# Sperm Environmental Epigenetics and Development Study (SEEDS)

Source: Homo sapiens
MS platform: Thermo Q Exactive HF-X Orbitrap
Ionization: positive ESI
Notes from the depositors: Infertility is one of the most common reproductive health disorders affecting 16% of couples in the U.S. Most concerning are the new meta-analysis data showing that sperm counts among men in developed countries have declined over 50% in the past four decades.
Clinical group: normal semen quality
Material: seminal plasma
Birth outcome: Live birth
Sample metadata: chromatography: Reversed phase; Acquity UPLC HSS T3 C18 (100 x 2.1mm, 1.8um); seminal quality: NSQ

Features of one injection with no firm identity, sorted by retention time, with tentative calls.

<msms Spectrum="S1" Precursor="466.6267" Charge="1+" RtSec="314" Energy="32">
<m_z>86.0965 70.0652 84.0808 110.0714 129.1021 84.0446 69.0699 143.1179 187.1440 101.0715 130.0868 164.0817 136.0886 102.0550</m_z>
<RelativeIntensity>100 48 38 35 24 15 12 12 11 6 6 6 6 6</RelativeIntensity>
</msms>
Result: Small ions: 143.1179 C7H15N2O+, 130.0868 C6H12NO2+, 129.1021 C6H13N2O+, 110.0714 C5H8N3+, 102.0550 C4H8NO2+, 101.0715 C4H9N2O+, 86.0965 C5H12N+, 84.0808 C5H10N+, 84.0446 C4H6NO+, 70.0652 C4H8N+, 69.0699 C5H9+. No confident formula. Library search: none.

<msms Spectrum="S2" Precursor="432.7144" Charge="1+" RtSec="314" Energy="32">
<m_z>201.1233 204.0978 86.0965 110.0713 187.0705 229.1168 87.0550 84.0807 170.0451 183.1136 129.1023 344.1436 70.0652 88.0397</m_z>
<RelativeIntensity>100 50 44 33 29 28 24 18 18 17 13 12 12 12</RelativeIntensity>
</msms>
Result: Small ions: 170.0451 C7H8NO4+, 129.1023 C6H13N2O+, 110.0713 C5H8N3+, 88.0397 C3H6NO2+, 87.0550 C3H7N2O+, 86.0965 C5H12N+, 84.0807 C5H10N+, 70.0652 C4H8N+. No confident formula. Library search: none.

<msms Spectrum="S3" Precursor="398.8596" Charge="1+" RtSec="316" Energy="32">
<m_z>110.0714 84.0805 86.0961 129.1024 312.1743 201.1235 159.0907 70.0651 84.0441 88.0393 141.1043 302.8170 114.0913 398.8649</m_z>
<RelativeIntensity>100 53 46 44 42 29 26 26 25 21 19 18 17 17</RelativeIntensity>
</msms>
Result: Small ions: 129.1024 C6H13N2O+, 114.0913 C6H12NO+, 110.0714 C5H8N3+, 88.0393 C3H6NO2+, 86.0961 C5H12N+, 84.0805 C5H10N+, 84.0441 C4H6NO+, 70.0651 C4H8N+. No confident formula. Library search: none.
